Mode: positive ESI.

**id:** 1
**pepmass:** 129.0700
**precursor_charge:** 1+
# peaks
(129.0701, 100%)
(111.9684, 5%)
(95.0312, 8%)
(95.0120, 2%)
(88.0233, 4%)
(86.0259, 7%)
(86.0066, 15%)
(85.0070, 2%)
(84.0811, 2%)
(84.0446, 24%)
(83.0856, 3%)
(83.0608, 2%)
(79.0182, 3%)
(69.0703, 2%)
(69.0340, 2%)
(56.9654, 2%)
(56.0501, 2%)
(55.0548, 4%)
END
Tentative composition C10H9+. tR 4.6 min.

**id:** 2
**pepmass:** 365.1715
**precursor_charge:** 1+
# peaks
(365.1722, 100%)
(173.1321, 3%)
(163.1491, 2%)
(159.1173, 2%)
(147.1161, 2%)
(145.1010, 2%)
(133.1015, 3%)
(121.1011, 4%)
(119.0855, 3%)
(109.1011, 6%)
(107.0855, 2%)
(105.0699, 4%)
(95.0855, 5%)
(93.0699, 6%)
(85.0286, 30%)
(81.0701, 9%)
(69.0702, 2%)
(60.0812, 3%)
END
By mass alone: 173.1321 C13H17+, 163.1491 C12H19+, 159.1173 C12H15+, 145.1010 C11H13+, 133.1015 C10H13+, 121.1011 C9H13+, 119.0855 C9H11+, 109.1011 C8H13+, 107.0855 C8H11+, 105.0699 C8H9+, 95.0855 C7H11+, 93.0699 C7H9+, 85.0286 C4H5O2+, 81.0701 C6H9+, 69.0702 C5H9+, 60.0812 C3H10N+. Possible markers: 85.0286 (the acylcarnitine marker). Formula candidates: C18H25N2O6+ (100% of fragment height). tR 4.5 min.

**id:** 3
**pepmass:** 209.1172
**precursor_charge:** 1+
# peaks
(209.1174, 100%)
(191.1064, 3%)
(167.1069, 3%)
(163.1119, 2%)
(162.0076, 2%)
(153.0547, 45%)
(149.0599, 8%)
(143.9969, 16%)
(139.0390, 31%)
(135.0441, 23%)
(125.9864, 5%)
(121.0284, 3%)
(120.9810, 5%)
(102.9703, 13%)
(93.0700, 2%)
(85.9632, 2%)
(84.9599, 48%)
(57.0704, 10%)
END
Ion formula C12H17O3+; adduct and structure open. Estimated probability 1.00. tR 4.6 min.
Possible structures for C12H16O3 [M+H]+ (probability): 1-(2,4-dihydroxyphenyl)-3-methylpentan-1-one, CCC(C)CC(=O)c1ccc(O)cc1O 10% | 1-(2,4-dihydroxyphenyl)-3,3-dimethylbutan-1-one, CC(C)(C)CC(=O)c1ccc(O)cc1O 3% | not listed 87%
Annotated peaks: m/z 209.1174 precursor | m/z 191.1064 C12H15O2+ (H2O lost) | m/z 167.1069 C10H15O2+ (C2H2O lost) | m/z 163.1119 C11H15O+ (CH2O2 lost) | m/z 153.0547 C8H9O3+ (C4H8 lost) | m/z 149.0599 C9H9O2+ (C3H8O lost) | m/z 139.0390 C7H7O3+ (C5H10 lost) | m/z 135.0441 C8H7O2+ (C4H10O lost) | m/z 121.0284 C7H5O2+ (C5H12O lost) | m/z 93.0700 C7H9+ | m/z 57.0704 C4H9+

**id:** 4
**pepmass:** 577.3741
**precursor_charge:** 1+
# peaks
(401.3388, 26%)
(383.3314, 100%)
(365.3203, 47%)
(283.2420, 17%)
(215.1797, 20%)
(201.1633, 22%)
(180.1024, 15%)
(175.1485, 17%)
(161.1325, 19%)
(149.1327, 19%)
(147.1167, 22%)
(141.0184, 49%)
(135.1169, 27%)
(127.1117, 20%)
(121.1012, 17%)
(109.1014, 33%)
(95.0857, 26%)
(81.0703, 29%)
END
Tentative composition C33H53O8+. Class: Steroids and steroid derivatives. Estimated probability 0.74. tR 4.5 min.
Annotated peaks: m/z 383.3314 C27H43O+ | m/z 365.3203 C27H41+ | m/z 283.2420 C21H31+ | m/z 215.1797 C16H23+ | m/z 201.1633 C15H21+ | m/z 175.1485 C13H19+ | m/z 161.1325 C12H17+ | m/z 149.1327 C11H17+ | m/z 147.1167 C11H15+ | m/z 141.0184 C6H5O4+ | m/z 135.1169 C10H15+ | m/z 127.1117 C8H15O+ | m/z 121.1012 C9H13+ | m/z 109.1014 C8H13+ | m/z 95.0857 C7H11+ | m/z 81.0703 C6H9+

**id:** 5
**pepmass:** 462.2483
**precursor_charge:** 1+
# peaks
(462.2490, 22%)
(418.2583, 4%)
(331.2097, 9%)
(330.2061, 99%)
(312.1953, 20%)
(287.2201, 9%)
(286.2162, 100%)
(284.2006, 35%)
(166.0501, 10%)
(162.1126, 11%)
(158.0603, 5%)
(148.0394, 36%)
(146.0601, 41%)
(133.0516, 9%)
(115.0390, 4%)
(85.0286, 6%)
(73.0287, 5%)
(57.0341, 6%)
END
Losses from the precursor: C5H8O4 to 330.2061, C6H8O6 to 286.2162. Formula candidates: C25H36NO7+ (90% of fragment height). If C25H36NO7+: peaks explained: 418.2583 C24H36NO5+, 330.2061 C20H28NO3+, 312.1953 C20H26NO2+, 286.2162 C19H28NO+, 284.2006 C19H26NO+, 166.0501 C8H8NO3+, 162.1126 C7H16NO3+, 158.0603 C10H8NO+, 115.0390 C5H7O3+, 85.0286 C4H5O2+, 73.0287 C3H5O2+, 57.0341 C3H5O+. tR 4.3 min.

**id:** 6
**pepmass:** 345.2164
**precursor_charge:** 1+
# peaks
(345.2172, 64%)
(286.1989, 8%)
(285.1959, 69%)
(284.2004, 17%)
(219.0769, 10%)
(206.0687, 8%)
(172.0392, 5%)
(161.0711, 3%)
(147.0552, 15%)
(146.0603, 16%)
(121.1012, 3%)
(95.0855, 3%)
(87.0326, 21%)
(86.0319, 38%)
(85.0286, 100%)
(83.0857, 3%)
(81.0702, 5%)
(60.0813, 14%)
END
Ion C20H29N2O3+, likely [M+H]+ of C20H28N2O3; structure open. This scan alone may not settle the call. Estimated probability 0.76. tR 4.4 min.
Annotated peaks: m/z 345.2172 precursor | m/z 285.1959 C18H25N2O+ (C2H4O2 lost) | m/z 284.2004 C19H26NO+ (CH3NO2 lost) | m/z 219.0769 C11H11N2O3+ | m/z 172.0392 C10H6NO2+ | m/z 147.0552 C8H7N2O+ | m/z 146.0603 C9H8NO+ | m/z 85.0286 C4H5O2+ | m/z 81.0702 C6H9+ | m/z 60.0813 C3H10N+

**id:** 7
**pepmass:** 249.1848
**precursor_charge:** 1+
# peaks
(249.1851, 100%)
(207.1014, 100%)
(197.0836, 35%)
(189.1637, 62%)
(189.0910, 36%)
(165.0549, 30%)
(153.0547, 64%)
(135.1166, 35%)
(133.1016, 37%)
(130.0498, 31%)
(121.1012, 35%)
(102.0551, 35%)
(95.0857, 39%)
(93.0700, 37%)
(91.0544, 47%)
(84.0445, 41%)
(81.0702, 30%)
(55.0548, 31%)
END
Ion formula C16H25O2+; adduct and structure open. Estimated probability 0.99. tR 4.3 min.
Possible structures for C16H24O2 [M+H]+ (probability): C=C(C(=O)OC)C1CCC2(C)CCCC(C)=C2C1 30% | C=C1CC(OC(C)=O)C(C)(C)CC2=C(C)CCC12 3% | not listed 67%
Annotated peaks: m/z 249.1851 precursor | m/z 189.1637 C14H21+ (C2H4O2 lost) | m/z 135.1166 C10H15+ | m/z 133.1016 C10H13+ | m/z 121.1012 C9H13+ | m/z 95.0857 C7H11+ | m/z 93.0700 C7H9+ | m/z 91.0544 C7H7+ | m/z 81.0702 C6H9+ | m/z 55.0548 C4H7+

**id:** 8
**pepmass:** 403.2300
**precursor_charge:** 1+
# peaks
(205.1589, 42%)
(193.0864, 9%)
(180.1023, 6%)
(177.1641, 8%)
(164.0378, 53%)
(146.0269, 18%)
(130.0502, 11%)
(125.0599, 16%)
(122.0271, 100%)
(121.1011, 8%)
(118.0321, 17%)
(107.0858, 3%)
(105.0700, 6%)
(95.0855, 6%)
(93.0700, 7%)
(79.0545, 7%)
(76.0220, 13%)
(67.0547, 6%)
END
By mass alone: 130.0502 C5H8NO3+, 121.1011 C9H13+, 105.0700 C8H9+, 95.0855 C7H11+, 93.0700 C7H9+, 79.0545 C6H7+, 67.0547 C5H7+. tR 4.5 min.

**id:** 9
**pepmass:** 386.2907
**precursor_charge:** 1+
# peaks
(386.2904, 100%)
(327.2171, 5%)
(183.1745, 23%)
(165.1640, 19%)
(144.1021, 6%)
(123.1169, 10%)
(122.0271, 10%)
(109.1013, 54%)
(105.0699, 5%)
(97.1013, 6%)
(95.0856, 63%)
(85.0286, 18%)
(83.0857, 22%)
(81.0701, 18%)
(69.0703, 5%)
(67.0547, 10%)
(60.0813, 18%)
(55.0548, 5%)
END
Ion C21H40NO5+, likely [M+H]+ of C21H39NO5; structure open. Estimated probability 0.82. tR 4.5 min.
Annotated peaks: m/z 386.2904 precursor | m/z 327.2171 C18H31O5+ (C3H9N lost) | m/z 183.1745 C12H23O+ | m/z 165.1640 C12H21+ | m/z 144.1021 C7H14NO2+ | m/z 123.1169 C9H15+ | m/z 109.1013 C8H13+ | m/z 105.0699 C8H9+ | m/z 97.1013 C7H13+ | m/z 95.0856 C7H11+ | m/z 85.0286 C4H5O2+ | m/z 83.0857 C6H11+ | m/z 81.0701 C6H9+ | m/z 69.0703 C5H9+ | m/z 67.0547 C5H7+ | m/z 60.0813 C3H10N+ | m/z 55.0548 C4H7+

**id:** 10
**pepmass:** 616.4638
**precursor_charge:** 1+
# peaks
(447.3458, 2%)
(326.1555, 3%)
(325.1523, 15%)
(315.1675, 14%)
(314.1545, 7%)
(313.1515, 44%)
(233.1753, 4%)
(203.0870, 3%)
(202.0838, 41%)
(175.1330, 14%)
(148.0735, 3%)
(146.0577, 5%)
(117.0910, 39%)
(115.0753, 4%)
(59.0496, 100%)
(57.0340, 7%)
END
[M+NH4]+ of C30H62O11; best candidate, uncertain: PPG (10), CC(O)COC(C)COC(C)COC(C)COC(C)COC(C)COC(C)COC(C)COC(C)COC(C)CO. Class: Organooxygen compounds. Estimated probability 0.64. tR 4.4 min.
Possible structures for C30H62O11 [M+NH4]+ (probability): PPG (10), CC(O)COC(C)COC(C)COC(C)COC(C)COC(C)COC(C)COC(C)COC(C)COC(C)CO 64% | CC(O)COC(C)COC(C)COC(C)COC(C)COCC(C)OCC(C)OCC(C)OCC(C)OCC(C)O 9% | not listed 27%
Annotated peaks: m/z 315.1675 C15H25NO6+• | m/z 233.1753 C12H25O4+ | m/z 175.1330 C9H19O3+ | m/z 117.0910 C6H13O2+ | m/z 115.0753 C6H11O2+ | m/z 59.0496 C3H7O+ | m/z 57.0340 C3H5O+

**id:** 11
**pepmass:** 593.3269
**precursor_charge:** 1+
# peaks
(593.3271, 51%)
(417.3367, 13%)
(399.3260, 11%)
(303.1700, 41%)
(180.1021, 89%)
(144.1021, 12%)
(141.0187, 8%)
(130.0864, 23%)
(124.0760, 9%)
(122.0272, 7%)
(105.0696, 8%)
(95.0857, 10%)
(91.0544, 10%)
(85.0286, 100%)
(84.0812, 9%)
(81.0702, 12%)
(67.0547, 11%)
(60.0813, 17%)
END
By mass alone: 124.0760 C7H10NO+, 105.0696 C8H9+, 95.0857 C7H11+, 91.0544 C7H7+, 85.0286 C4H5O2+, 84.0812 C5H10N+, 81.0702 C6H9+, 67.0547 C5H7+, 60.0813 C3H10N+. Possible markers: 85.0286 (the acylcarnitine marker). tR 4.6 min.

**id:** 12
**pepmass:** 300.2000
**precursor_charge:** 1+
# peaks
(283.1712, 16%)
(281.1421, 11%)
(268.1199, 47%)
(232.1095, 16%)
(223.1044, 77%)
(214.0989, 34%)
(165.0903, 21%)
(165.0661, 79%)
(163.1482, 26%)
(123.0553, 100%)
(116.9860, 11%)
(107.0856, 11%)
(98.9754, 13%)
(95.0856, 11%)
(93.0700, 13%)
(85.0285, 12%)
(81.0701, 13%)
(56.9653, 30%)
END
Tentative composition C16H30NO2S+. This scan alone may not settle the call. Some main peaks are unassigned, so the spectrum may be mixed. tR 4.3 min.

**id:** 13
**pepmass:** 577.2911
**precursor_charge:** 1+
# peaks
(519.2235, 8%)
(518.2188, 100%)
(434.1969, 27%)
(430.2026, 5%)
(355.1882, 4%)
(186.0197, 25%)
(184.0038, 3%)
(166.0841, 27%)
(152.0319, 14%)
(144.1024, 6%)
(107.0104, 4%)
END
Tentative composition C28H46N2NaO7S+. Estimated probability 0.57. tR 4.4 min.
Annotated peaks: m/z 518.2188 C25H37NNaO7S+ (C3H9N lost) | m/z 434.1969 C21H33NNaO5S+ | m/z 430.2026 C22H33NNaO4S+ | m/z 166.0841 C7H13NNaO2+ | m/z 152.0319 C5H7NNaO3+ | m/z 144.1024 C7H14NO2+ | m/z 107.0104 C4H4NaO2+

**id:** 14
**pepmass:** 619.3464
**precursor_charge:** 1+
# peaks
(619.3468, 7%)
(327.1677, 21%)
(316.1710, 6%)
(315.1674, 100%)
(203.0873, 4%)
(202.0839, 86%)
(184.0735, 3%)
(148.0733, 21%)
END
[M+Na]+ of C33H48N4O6, probably Stercobilinogen, CCC1C(=O)NC(Cc2[nH]c(Cc3[nH]c(CC4NC(=O)C(C)C4CC)c(C)c3CCC(=O)O)c(CCC(=O)O)c2C)C1C. Estimated probability 0.77. tR 4.5 min.
Possible structures for C33H48N4O6 [M+Na]+ (probability): Stercobilinogen, CCC1C(=O)NC(Cc2[nH]c(Cc3[nH]c(CC4NC(=O)C(C)C4CC)c(C)c3CCC(=O)O)c(CCC(=O)O)c2C)C1C 77% | not listed 23%
Annotated peaks: m/z 619.3468 precursor | m/z 202.0839 C10H13NNaO2+ | m/z 148.0733 C7H11NNaO+

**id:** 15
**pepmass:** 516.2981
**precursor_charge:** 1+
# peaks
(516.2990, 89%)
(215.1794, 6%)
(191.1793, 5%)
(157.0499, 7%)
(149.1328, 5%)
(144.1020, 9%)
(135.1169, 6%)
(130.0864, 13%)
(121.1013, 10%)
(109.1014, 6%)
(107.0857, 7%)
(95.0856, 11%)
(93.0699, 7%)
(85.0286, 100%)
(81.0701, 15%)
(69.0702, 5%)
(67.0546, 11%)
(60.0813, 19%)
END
Formula candidates: C26H46NO7S+ (100% of fragment height). Top candidate: [M+H]+ of C26H45NO7S. If C26H46NO7S+: fragments: 215.1794 C16H23+, 191.1793 C14H23+, 157.0499 C7H9O4+, 149.1328 C11H17+, 144.1020 C7H14NO2+, 135.1169 C10H15+, 130.0864 C6H12NO2+, 121.1013 C9H13+, 109.1014 C8H13+, 107.0857 C8H11+, 95.0856 C7H11+, 93.0699 C7H9+, 85.0286 C4H5O2+, 81.0701 C6H9+, 69.0702 C5H9+, 67.0546 C5H7+, 60.0813 C3H10N+. tR 4.4 min.

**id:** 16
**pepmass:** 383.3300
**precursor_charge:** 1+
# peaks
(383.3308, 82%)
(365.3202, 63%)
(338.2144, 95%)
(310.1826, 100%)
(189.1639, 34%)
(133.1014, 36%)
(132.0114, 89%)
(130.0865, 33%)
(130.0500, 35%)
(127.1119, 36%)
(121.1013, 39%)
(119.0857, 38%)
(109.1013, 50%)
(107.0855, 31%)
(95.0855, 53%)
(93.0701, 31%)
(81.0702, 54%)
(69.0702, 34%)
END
Ion formula C27H43O+; adduct and structure open. May be an in-source fragment. Estimated probability 0.92. tR 4.5 min.
Annotated peaks: m/z 383.3308 precursor | m/z 365.3202 C27H41+ (H2O lost) | m/z 189.1639 C14H21+ | m/z 133.1014 C10H13+ | m/z 127.1119 C8H15O+ | m/z 121.1013 C9H13+ | m/z 119.0857 C9H11+ | m/z 109.1013 C8H13+ | m/z 107.0855 C8H11+ | m/z 95.0855 C7H11+ | m/z 93.0701 C7H9+ | m/z 81.0702 C6H9+ | m/z 69.0702 C5H9+

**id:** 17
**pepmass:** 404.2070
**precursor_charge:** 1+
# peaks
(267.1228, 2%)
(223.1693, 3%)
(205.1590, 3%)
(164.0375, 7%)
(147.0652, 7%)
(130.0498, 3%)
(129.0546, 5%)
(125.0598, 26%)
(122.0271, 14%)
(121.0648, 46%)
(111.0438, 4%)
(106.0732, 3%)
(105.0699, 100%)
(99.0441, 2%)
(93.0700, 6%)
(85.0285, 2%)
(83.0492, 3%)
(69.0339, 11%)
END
Tentative composition C22H30NO6+. Estimated probability 0.52. tR 4.4 min.
Possible structures for C22H26O6 [M+NH4]+ (probability): Cc1ccc(C2OC3COC(c4ccc(C)cc4)OC3C(C(O)CO)O2)cc1 39% | not listed 61%
Annotated peaks: m/z 147.0652 C6H11O4+ | m/z 129.0546 C6H9O3+ | m/z 125.0598 C7H9O2+ | m/z 121.0648 C8H9O+ | m/z 105.0699 C8H9+ | m/z 93.0700 C7H9+ | m/z 69.0339 C4H5O+

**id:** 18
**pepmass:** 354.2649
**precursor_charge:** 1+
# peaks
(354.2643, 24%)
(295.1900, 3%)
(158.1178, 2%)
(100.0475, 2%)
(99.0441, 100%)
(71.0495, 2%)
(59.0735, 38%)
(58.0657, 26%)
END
Tentative composition C20H36NO4+. Estimated probability 0.79. tR 4.6 min.
Annotated peaks: m/z 354.2643 precursor | m/z 99.0441 C5H7O2+ | m/z 58.0657 C3H8N+

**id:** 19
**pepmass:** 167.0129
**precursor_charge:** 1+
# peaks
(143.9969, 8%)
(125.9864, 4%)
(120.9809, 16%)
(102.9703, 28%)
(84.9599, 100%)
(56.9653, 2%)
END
Likely inorganic or metal-containing ion. Estimated probability 0.80. tR 4.5 min.

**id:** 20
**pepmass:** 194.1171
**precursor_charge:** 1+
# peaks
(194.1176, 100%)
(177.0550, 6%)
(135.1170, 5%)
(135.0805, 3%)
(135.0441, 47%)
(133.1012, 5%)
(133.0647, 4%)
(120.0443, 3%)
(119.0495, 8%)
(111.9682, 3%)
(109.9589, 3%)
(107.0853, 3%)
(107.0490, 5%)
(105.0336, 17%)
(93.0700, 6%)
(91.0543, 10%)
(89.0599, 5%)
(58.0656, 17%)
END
Tentative composition C11H16NO2+. Estimated probability 0.57. tR 4.5 min.
Annotated peaks: m/z 194.1176 precursor | m/z 135.1170 C10H15+ (CHNO2 lost) | m/z 135.0805 C9H11O+ (C2H5NO lost) | m/z 135.0441 C8H7O2+ (C3H9N lost) | m/z 133.1012 C10H13+ (CH3NO2 lost) | m/z 133.0647 C9H9O+ (C2H7NO lost) | m/z 120.0443 C7H6NO+ (C4H10O lost) | m/z 119.0495 C8H7O+ (C3H9NO lost) | m/z 107.0853 C8H11+ (C3H5NO2 lost) | m/z 107.0490 C7H7O+ (C4H9NO lost) | m/z 105.0336 C7H5O+ (C4H11NO lost) | m/z 93.0700 C7H9+ | m/z 91.0543 C7H7+ | m/z 58.0656 C3H8N+

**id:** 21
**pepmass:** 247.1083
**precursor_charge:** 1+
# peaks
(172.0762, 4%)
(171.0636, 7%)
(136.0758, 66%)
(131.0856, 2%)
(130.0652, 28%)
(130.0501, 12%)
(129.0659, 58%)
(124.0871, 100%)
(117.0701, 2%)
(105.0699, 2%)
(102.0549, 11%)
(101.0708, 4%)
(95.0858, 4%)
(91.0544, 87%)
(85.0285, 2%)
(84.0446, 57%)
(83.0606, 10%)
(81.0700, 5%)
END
[M+H]+ of C13H14N2O3, probably Antineoplaston A10, O=C1CCC(NC(=O)Cc2ccccc2)C(=O)N1. Class: Carboxylic acids and derivatives. Estimated probability 0.77. tR 4.6 min.
Possible structures (probability): Antineoplaston A10, O=C1CCC(NC(=O)Cc2ccccc2)C(=O)N1 as [M+H]+ 77% | Phenylacetylglutamine, NC(=O)CCC(NC(=O)Cc1ccccc1)C(=O)O as [M+H-H2O]+ 14% | not listed 9%
Annotated peaks: m/z 136.0758 C8H10NO+ | m/z 130.0652 C9H8N+ | m/z 130.0501 C5H8NO3+ | m/z 129.0659 C5H9N2O2+ | m/z 102.0549 C4H8NO2+ | m/z 95.0858 C7H11+ | m/z 91.0544 C7H7+ benzyl/tropylium | m/z 84.0446 C4H6NO+ | m/z 83.0606 C4H7N2+ | m/z 81.0700 C6H9+

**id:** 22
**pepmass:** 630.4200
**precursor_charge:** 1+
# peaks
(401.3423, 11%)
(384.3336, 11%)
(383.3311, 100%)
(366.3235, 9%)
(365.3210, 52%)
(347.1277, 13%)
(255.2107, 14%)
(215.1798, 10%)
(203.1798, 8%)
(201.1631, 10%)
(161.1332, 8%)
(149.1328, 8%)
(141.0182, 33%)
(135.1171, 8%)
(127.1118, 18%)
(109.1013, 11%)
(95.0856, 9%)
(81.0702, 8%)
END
Tentative composition C33H60NO10+. This ion alone may not settle the call. tR 4.5 min.

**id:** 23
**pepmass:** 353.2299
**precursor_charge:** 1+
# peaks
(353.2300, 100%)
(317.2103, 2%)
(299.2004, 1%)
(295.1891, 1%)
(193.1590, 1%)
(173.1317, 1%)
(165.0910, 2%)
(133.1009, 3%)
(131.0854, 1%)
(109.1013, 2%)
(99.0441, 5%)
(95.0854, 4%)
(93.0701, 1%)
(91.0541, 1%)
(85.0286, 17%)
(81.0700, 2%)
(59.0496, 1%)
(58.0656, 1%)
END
Losses from the precursor: 2 H2O to 317.2103. By mass alone: 133.1009 C10H13+, 131.0854 C10H11+, 109.1013 C8H13+, 95.0854 C7H11+, 93.0701 C7H9+, 91.0541 C7H7+, 85.0286 C4H5O2+, 81.0700 C6H9+, 59.0496 C3H7O+, 58.0656 C3H8N+. tR 4.5 min.

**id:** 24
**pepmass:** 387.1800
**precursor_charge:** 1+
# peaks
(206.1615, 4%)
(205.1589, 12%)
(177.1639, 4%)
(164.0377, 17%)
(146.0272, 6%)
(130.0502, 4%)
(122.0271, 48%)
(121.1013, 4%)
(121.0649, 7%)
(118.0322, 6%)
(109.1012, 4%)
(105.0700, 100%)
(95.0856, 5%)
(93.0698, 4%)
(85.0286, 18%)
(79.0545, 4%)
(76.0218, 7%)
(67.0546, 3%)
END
By mass alone: 105.0700 C8H9+, 95.0856 C7H11+, 85.0286 C4H5O2+. tR 4.5 min.

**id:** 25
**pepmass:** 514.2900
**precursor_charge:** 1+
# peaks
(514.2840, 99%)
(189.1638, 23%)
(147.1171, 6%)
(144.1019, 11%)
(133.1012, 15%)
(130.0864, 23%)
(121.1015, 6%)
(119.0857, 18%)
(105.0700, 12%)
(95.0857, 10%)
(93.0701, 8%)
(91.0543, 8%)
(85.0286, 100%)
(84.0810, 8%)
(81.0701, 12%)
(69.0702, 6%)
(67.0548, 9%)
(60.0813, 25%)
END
By mass alone: 147.1171 C11H15+, 133.1012 C10H13+, 121.1015 C9H13+, 119.0857 C9H11+, 105.0700 C8H9+, 95.0857 C7H11+, 93.0701 C7H9+, 91.0543 C7H7+, 85.0286 C4H5O2+, 84.0810 C5H10N+, 81.0701 C6H9+, 69.0702 C5H9+, 67.0548 C5H7+, 60.0813 C3H10N+. Possible markers: 85.0286 (the acylcarnitine marker). Formula candidates: C26H45NO7P+ (100% of fragment height). tR 4.4 min.

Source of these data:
Sample origin: Homo sapiens
MS platform: Q Exactive
Study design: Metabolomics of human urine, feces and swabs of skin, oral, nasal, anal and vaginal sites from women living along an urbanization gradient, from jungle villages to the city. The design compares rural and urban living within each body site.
Method: C18 positive ESI, Q Exactive
Extract: methanol
Clinical group: healthy
Material: urine
Project: Amerindians UrbanizationGradient
